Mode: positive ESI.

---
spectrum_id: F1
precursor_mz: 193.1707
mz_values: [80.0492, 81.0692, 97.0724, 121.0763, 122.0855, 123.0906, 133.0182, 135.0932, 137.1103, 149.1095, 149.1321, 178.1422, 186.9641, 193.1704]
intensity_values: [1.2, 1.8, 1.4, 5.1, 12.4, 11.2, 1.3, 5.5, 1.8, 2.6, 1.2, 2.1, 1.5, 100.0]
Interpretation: The ion is C12H21N2+. This scan alone may not settle the call. Retention 276 s.

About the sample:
Species: Homo sapiens
Acquired on: maXis
Cesarean delivery: No
Material: stool
Extract: 90% ethanol
Clinical group: rotavirus vaccine responder
Treatment: antibiotic use: <1 month
Data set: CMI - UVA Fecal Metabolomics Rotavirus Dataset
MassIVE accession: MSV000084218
